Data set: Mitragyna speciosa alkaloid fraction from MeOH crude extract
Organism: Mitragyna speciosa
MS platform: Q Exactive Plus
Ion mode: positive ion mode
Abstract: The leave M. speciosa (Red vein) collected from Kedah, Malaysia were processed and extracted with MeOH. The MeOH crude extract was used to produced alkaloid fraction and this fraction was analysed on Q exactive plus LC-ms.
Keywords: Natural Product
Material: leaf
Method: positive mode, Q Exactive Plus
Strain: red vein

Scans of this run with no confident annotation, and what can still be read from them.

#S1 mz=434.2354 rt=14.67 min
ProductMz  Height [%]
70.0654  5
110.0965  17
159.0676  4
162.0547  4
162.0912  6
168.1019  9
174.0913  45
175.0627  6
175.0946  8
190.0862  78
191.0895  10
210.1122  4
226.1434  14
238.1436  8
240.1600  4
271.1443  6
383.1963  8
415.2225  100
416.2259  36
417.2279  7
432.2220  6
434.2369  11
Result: C23H33N2O6+; most likely C23H32N2O6 as [M+H]+. No structure assigned. What was isolated is the M+1 isotope of that ion.

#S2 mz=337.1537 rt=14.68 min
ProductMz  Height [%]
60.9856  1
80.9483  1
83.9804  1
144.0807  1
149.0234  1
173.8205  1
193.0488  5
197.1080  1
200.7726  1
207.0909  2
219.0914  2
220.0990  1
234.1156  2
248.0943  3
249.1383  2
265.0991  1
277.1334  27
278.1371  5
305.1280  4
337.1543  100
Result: Neutral losses: CH4O to 305.1280, C2H4O2 to 277.1334. No confident formula. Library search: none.

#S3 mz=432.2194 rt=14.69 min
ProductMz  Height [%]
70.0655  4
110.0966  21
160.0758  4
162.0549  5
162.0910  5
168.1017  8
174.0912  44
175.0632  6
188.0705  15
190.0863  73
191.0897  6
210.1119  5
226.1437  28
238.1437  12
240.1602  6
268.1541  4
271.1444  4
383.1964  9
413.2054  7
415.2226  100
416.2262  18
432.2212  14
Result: C23H31N2O6+; most likely C23H30N2O6 as [M+H]+. No structure assigned. What was isolated is the M+1 isotope of that ion.

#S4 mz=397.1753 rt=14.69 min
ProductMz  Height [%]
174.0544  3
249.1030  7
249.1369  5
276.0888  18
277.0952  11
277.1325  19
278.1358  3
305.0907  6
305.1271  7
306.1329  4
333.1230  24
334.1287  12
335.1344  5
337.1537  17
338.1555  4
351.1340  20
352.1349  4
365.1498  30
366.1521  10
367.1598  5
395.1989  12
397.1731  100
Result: Neutral losses: CH4O to 365.1498, C2H6O to 351.1340, C2H4O2 to 337.1537. Formula candidates: C22H25N2O5+ (score 0.47, explains 67%). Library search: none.

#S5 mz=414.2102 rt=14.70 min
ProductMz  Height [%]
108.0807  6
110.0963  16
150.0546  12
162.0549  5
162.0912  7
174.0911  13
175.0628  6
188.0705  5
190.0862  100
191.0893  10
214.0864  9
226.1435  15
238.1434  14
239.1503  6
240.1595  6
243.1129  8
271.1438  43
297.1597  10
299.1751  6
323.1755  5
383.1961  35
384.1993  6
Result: C23H29N2O5+; most likely C23H28N2O5 as [M+H]+. No structure assigned. What was isolated is the M+1 isotope of that ion.

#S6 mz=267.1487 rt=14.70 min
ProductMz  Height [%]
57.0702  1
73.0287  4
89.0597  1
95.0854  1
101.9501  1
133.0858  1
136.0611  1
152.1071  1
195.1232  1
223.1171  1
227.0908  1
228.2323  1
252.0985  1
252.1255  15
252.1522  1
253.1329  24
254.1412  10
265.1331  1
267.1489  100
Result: Best ion formula, uncertain: C17H19N2O+.
Assigned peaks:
152.1071 C9H14NO+ loss of C8H5N
252.1255 C16H16N2O+•
253.1329 C16H17N2O+ loss of CH2
254.1412 C16H18N2O+•
267.1489 C17H19N2O+ (precursor)

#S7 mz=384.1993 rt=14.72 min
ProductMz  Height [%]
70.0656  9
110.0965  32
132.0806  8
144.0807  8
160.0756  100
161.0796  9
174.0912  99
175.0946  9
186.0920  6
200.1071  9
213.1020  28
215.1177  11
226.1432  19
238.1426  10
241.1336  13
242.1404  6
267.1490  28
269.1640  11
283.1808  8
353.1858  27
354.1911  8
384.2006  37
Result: C22H27N2O4+; most likely C22H26N2O4 as [M+H]+. No structure assigned. What was isolated is the M+1 isotope of that ion.

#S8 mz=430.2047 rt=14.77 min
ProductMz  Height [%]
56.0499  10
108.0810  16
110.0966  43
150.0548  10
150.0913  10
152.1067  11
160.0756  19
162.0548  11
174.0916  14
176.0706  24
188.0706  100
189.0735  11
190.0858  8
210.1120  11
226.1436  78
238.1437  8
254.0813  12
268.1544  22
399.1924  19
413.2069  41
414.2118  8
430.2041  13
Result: Formula candidates: C24H32NO4S+ (score 0.58, explains 88%); C20H32NO9+ (score 0.19, explains 88%). The first would be C24H31NO4S as [M+H]+. If C24H32NO4S+: fragment formulas: 268.1544 C14H22NO4+, 254.0813 C15H12NO3+, 238.1437 C13H20NO3+, 226.1436 C12H20NO3+, 210.1120 C11H16NO3+, 190.0858 C11H12NO2+, 188.0706 C11H10NO2+, 176.0706 C10H10NO2+, 174.0916 C11H12NO+, 162.0548 C9H8NO2+, 160.0756 C10H10NO+, 152.1067 C9H14NO+, 150.0913 C9H12NO+, 150.0548 C8H8NO2+, 110.0966 C7H12N+, 108.0810 C7H10N+, 56.0499 C3H6N+. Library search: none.

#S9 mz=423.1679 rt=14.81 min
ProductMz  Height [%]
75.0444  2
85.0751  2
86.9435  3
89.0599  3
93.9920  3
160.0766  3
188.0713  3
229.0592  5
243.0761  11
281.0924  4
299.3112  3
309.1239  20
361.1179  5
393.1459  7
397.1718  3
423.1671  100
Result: Likely Isorhynchophylline, CCC1CN2CCC3(C(=O)Nc4ccccc43)C2CC1C(=COC)C(=O)OC or a close isomer (C22H28N2O4, [M+K]+). Another ion of the same compound would help confirm this.
Assigned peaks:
75.0444 C3H7O2+
85.0751 C4H9N2+
93.9920 C4NO2+
160.0766 C10H10NO+
188.0713 C11H10NO2+
229.0592 C7H14KN2O4+ loss of C15H14
243.0761 C13H11N2O3+ loss of C9H17KO
423.1671 C22H28KN2O4+ (precursor)

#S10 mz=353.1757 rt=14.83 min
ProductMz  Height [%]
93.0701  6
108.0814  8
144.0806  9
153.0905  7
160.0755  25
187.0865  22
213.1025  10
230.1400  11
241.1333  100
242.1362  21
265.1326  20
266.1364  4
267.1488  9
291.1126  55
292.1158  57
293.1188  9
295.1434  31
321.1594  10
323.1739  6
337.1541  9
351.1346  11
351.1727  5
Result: Low-mass fragments fit 144.0806 C10H10N+, 108.0814 C7H10N+, 93.0701 C7H9+. No confident formula. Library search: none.

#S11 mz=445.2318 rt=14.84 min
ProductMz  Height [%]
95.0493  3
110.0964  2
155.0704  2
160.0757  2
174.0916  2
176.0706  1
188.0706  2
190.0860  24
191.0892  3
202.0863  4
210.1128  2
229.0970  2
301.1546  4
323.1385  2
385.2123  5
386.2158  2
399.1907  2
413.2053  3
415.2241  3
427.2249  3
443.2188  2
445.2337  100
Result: C24H33N2O6+; most likely C24H32N2O6 as [M+H]+. No structure assigned.
Assigned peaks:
95.0493 C6H7O+
110.0964 C7H12N+
155.0704 C8H11O3+
160.0757 C10H10NO+
174.0916 C11H12NO+
176.0706 C10H10NO2+
188.0706 C11H10NO2+
190.0860 C11H12NO2+
202.0863 C12H12NO2+
210.1128 C11H16NO3+
229.0970 C13H13N2O2+
301.1546 C17H21N2O3+ loss of C7H12O3
323.1385 C16H21NO6+•
385.2123 C22H29N2O4+ loss of C2H4O2
399.1907 C22H27N2O5+ loss of C2H6O
413.2053 C23H29N2O5+ loss of CH4O
415.2241 C23H31N2O5+ loss of CH2O
427.2249 C24H31N2O5+ loss of H2O
445.2337 C24H33N2O6+ (precursor)

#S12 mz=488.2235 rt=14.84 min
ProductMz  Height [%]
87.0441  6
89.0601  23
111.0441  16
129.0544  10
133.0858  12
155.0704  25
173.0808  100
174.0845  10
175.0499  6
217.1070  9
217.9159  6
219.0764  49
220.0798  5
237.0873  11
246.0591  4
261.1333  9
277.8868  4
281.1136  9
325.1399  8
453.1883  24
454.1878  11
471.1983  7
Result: Neutral losses: H2O + NH3 to 453.1883. Formula candidates: C21H34N3O10+ (score 0.76, explains 86%). If C21H34N3O10+: fragments: 471.1983 C21H31N2O10+, 453.1883 C21H29N2O9+, 325.1399 C15H21N2O6+, 281.1136 C13H17N2O5+, 261.1333 C12H21O6+, 237.0873 C11H13N2O4+, 219.0764 C11H11N2O3+, 217.1070 C10H17O5+, 175.0499 C9H7N2O2+, 173.0808 C8H13O4+, 155.0704 C8H11O3+, 133.0858 C6H13O3+, 129.0544 C6H9O3+, 111.0441 C6H7O2+, 89.0601 C4H9O2+, 87.0441 C4H7O2+. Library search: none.

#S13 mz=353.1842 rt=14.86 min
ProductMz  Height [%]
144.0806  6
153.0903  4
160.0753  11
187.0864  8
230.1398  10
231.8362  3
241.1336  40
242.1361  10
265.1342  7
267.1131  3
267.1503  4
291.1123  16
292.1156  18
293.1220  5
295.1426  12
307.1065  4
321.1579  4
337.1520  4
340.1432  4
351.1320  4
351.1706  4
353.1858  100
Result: Neutral losses: CH4O to 321.1579. Low-mass fragments fit 144.0806 C10H10N+. No confident formula. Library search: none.

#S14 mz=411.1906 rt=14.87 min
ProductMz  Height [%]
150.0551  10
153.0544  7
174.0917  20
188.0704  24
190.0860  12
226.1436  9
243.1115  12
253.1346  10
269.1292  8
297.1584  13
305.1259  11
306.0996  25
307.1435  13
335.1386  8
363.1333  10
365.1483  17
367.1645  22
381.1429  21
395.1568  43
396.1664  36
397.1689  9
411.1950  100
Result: Neutral losses: C2H6O to 365.1483. No confident formula. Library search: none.

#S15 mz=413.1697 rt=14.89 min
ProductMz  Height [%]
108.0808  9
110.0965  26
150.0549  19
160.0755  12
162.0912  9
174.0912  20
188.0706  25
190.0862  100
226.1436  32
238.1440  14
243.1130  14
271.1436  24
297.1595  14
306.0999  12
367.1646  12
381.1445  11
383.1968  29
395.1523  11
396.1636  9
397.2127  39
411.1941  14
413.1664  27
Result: C22H25N2O6+; most likely C22H24N2O6 as [M+H]+. No structure assigned.
Assigned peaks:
108.0808 C7H10N+
110.0965 C7H12N+
150.0549 C8H8NO2+
160.0755 C10H10NO+
162.0912 C10H12NO+
174.0912 C11H12NO+
188.0706 C11H10NO2+
190.0862 C11H12NO2+
226.1436 C12H20NO3+ loss of C10H5NO3
238.1440 C13H20NO3+ loss of C9H5NO3
243.1130 C14H15N2O2+ loss of C8H10O4
271.1436 C16H19N2O2+ loss of C6H6O4
297.1595 C18H21N2O2+ loss of C4H4O4
306.0999 C18H14N2O3+•
367.1646 C21H23N2O4+ loss of CH2O2
381.1445 C21H21N2O5+ loss of CH4O
413.1664 C22H25N2O6+ (precursor)

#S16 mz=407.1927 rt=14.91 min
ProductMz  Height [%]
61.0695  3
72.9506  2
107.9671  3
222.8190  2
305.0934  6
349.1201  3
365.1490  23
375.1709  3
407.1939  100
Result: Likely Isorhynchophylline, CCC1CN2CCC3(C(=O)Nc4ccccc43)C2CC1C(=COC)C(=O)OC or a close isomer (C22H28N2O4, [M+Na]+). Another ion of the same compound would help confirm this.
Assigned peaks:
365.1490 C19H22N2NaO4+ loss of C3H6
407.1939 C22H28N2NaO4+ (precursor)

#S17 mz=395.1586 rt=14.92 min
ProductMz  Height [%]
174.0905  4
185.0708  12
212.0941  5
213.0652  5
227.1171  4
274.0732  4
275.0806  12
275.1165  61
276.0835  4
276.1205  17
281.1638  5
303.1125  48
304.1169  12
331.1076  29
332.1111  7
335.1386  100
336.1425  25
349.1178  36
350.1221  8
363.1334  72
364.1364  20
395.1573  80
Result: Neutral losses: CH4O to 363.1334, C2H6O to 349.1178, C2H4O2 to 335.1386. No confident formula. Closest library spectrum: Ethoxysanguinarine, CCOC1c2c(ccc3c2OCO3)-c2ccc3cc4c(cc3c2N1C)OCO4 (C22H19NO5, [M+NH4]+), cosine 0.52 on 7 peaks; too weak to name it.

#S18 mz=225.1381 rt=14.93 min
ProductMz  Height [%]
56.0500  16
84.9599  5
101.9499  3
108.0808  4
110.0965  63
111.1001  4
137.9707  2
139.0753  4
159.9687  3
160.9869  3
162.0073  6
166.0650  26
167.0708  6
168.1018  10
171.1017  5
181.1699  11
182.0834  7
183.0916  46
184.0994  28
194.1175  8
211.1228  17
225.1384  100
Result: Best ion formula, uncertain: C15H17N2+. The call may need more than this one scan.
Assigned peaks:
56.0500 C3H6N+ loss of C12H11N
108.0808 C7H10N+ loss of C8H7N
110.0965 C7H12N+ loss of C8H5N
166.0650 C12H8N+ loss of C3H9N
182.0834 C12H10N2+•
183.0916 C12H11N2+ loss of C3H6
184.0994 C12H12N2+•
211.1228 C14H15N2+ loss of CH2
225.1384 C15H17N2+ (precursor)

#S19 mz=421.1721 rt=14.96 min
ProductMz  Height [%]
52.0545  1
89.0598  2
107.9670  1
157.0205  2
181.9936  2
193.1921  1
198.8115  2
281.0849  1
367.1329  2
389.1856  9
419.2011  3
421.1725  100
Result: Best ion formula, uncertain: C22H26N2NaO5+. Another ion of the same compound would help confirm this.

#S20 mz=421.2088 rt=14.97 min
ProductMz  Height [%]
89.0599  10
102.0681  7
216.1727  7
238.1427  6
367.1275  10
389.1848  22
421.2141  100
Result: Best ion formula, uncertain: C23H30N2NaO4+.
Assigned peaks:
216.1727 C13H23NNa+
389.1848 C22H26N2NaO3+ loss of CH4O
421.2141 C23H30N2NaO4+ (precursor)

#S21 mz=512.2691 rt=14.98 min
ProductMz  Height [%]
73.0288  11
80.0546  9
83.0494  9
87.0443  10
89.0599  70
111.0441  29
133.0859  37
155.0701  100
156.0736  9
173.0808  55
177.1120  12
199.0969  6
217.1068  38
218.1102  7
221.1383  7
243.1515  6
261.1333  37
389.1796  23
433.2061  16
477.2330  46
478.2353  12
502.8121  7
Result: Best ion formula, uncertain: C22H42NO12+.
Ranked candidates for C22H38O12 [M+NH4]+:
O=C(CCCCC(=O)OCCOC(=O)CCCCC(=O)OCCOCCO)OCCOCCO (in silico) 15%
none of these 85%
Assigned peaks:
73.0288 C3H5O2+
83.0494 C5H7O+
87.0443 C4H7O2+
89.0599 C4H9O2+
111.0441 C6H7O2+
133.0859 C6H13O3+
155.0701 C8H11O3+
173.0808 C8H13O4+
177.1120 C8H17O4+
199.0969 C10H15O4+
217.1068 C10H17O5+
221.1383 C10H21O5+
261.1333 C12H21O6+
433.2061 C20H33O10+ loss of C2H9NO2
477.2330 C22H37O11+ loss of H2O + NH3

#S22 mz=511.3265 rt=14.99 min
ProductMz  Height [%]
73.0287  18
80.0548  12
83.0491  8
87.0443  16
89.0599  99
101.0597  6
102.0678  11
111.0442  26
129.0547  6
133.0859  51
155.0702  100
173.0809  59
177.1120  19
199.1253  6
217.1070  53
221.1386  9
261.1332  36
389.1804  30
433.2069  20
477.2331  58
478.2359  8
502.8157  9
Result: Best ion formula, uncertain: C28H47O8+.
Ranked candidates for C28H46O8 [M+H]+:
CCCCCCCCc1ccc(OCCOCCOCCOCCOC(=O)CCCCC(=O)O)cc1 10%
none of these 90%
Assigned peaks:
73.0287 C3H5O2+
83.0491 C5H7O+
87.0443 C4H7O2+
101.0597 C5H9O2+
111.0442 C6H7O2+
129.0547 C6H9O3+
155.0702 C8H11O3+
173.0809 C8H13O4+
217.1070 C10H17O5+
261.1332 C12H21O6+
